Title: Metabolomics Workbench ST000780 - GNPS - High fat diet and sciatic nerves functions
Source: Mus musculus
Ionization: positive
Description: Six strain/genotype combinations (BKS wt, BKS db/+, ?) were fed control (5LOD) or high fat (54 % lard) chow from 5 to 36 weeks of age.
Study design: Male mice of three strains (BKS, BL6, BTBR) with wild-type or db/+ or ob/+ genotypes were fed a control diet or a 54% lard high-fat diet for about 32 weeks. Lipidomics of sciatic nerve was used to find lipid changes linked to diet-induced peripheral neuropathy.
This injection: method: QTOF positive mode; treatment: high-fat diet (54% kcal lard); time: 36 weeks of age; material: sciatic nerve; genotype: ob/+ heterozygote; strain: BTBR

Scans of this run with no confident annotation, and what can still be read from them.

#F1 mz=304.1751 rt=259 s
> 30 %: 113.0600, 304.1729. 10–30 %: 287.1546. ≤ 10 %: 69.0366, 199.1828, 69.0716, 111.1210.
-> Ion formula probably C14H26NO6+. The call may need more than this one scan.
Possible structures for C14H22O6 [M+NH4]+ (probability): C=C(C)C(=O)OCCOCCOCCOC(=O)C(=C)C (0.38) | none of these (0.62)
Assigned peaks: 304.1729 C14H26NO6+ (precursor) | 113.0600 C6H9O2+

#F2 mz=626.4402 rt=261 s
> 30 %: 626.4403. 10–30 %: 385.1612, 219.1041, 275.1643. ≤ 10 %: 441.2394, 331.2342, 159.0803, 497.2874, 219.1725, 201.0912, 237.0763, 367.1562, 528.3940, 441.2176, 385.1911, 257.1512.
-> Ion formula probably C38H60NO6+. A better scan would help confirm this.
Assigned peaks: 626.4403 C38H60NO6+ (precursor) | 275.1643 C17H23O3+ | 237.0763 C12H13O5+ | 219.1041 C16H13N+• | 201.0912 C13H13O2+ | 159.0803 C11H11O+

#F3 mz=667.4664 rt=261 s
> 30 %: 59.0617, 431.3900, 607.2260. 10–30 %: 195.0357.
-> Ion formula probably C40H63N2O6+. Another ion of the same compound would help confirm this.

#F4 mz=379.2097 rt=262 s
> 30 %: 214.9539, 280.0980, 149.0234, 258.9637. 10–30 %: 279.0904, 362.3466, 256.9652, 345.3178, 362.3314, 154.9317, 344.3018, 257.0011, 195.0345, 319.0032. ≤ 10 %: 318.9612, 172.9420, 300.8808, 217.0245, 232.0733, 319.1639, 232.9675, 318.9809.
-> No confident match or formula.

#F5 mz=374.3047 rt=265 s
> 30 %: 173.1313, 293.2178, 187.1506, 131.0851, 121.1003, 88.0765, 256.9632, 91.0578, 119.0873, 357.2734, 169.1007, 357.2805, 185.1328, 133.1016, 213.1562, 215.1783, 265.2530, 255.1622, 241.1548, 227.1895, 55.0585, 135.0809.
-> Losses from the precursor: NH3 to 357.2805. Small ions: 133.1016 C10H13+, 88.0765 C4H10NO+.

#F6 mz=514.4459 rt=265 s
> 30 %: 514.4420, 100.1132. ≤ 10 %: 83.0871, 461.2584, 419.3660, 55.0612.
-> Small ions: 100.1132 C6H14N+. Formula candidates: C30H60NO5+ (52% of fragment height).

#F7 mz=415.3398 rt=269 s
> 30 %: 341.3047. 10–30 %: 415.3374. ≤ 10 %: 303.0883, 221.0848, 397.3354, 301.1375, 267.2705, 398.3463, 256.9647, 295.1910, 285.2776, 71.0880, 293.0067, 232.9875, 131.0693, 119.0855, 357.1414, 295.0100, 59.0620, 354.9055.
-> Ion C24H47O5+, likely [M+H]+ of C24H46O5; structure open. A better scan would help confirm this.
Assigned peaks: 341.3047 C21H41O3+

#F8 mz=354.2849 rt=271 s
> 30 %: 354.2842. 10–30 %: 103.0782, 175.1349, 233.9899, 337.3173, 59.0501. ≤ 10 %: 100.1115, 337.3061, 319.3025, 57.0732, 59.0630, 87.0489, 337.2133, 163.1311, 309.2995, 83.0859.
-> Ion formula probably C17H40NO6+. A better scan would help confirm this.
